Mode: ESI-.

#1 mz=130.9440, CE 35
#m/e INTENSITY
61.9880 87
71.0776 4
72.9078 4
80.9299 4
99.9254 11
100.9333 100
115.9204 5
Reads as inorganic or metal-containing ion. Estimated probability 0.80. The spectrum may be mixed. Retention time: 426 s.

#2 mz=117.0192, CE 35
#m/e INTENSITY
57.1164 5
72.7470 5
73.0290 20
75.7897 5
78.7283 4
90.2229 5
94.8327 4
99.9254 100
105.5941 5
Ion formula C4H5O4-; adduct and structure open. Much of the strong signal is not assigned to this ion. The spectrum may be mixed. Retention time: 426 s.

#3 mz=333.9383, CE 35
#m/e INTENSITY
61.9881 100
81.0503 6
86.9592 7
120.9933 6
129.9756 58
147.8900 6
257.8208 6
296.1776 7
Likely salt cluster ion: C4NO7F6Na2-. A better scan would help confirm this. Estimated probability 0.95. Retention time: 428 s.

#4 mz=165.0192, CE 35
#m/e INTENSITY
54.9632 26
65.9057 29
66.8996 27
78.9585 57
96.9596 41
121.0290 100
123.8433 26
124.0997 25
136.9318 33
Ion C8H5O4-, likely [M-H]- of C8H6O4; structure open. Much of the strong signal is not assigned to this ion. The spectrum may be mixed. Retention time: 428 s.

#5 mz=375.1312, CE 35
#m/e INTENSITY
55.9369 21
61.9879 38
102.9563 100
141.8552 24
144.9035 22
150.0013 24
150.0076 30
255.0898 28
Ion formula C17H19N4O6-; adduct and structure open. This ion alone may not settle the call. Much of the strong signal is not assigned to this ion. Retention time: 432 s.

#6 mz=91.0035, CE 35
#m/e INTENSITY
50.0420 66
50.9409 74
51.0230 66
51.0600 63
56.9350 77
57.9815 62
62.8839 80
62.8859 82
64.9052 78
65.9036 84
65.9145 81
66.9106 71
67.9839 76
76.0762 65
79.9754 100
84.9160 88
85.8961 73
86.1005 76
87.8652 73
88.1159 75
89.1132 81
Reads as inorganic or metal-containing ion. Estimated probability 0.65. Retention time: 434 s.

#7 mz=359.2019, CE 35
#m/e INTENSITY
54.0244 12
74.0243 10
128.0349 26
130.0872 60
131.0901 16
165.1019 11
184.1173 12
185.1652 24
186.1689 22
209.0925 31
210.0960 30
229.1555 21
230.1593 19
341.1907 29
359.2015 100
Ion C16H28N3O6-, likely [M-H]- of C16H29N3O6; structure open. Class: Carboxylic acids and derivatives. What was isolated is the M+1 isotope of that ion. Estimated probability 0.93. Retention time: 435 s.

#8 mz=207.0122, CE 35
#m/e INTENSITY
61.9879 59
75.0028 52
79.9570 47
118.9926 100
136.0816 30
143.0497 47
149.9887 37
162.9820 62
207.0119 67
Ion formula C10H7O3S-; adduct and structure open. Much of the strong signal is not assigned to this ion. The spectrum may be mixed. Retention time: 435 s.

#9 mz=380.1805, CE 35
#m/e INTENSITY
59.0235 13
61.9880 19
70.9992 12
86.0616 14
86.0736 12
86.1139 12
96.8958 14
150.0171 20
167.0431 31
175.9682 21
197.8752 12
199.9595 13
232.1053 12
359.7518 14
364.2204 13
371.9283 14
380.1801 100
Ion formula C16H27N3NaO6-; adduct and structure open. This ion alone may not settle the call. Retention time: 436 s.

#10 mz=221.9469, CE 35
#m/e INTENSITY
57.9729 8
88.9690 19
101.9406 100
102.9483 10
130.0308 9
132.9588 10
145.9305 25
Reads as inorganic or metal-containing ion. Estimated probability 0.80. Retention time: 436 s.

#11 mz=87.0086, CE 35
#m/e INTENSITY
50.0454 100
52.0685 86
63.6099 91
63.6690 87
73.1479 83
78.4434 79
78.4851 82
Tentative composition C3H3O3-. May be an in-source fragment. Much of the strong signal is not assigned to this ion. Retention time: 440 s.

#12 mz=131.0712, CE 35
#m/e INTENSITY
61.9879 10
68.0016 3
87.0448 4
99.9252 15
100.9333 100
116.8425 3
Reads as inorganic or metal-containing ion. Estimated probability 0.80. The spectrum may be mixed. Retention time: 440 s.

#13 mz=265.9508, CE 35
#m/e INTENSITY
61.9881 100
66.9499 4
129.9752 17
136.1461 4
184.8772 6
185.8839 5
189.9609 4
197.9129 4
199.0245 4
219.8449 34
Likely salt cluster ion: C3H3NO9Na3-. Estimated probability 0.97. Retention time: 440 s.

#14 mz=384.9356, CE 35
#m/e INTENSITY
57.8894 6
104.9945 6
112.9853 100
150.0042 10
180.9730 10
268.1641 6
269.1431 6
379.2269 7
Reads as inorganic or metal-containing ion. Estimated probability 0.80. Retention time: 442 s.

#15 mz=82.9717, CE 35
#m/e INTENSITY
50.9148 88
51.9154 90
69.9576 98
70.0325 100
Reads as inorganic or metal-containing ion. Estimated probability 0.65. Retention time: 445 s.

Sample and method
Species: Vibrio cholerae
Mass spectrometer: Thermo Fusion Orbitrap
Sample: method: rp neg; strain: N16961 background; material: bacterial cells; factor: mutanat; sample source: Bacterial origin
Study: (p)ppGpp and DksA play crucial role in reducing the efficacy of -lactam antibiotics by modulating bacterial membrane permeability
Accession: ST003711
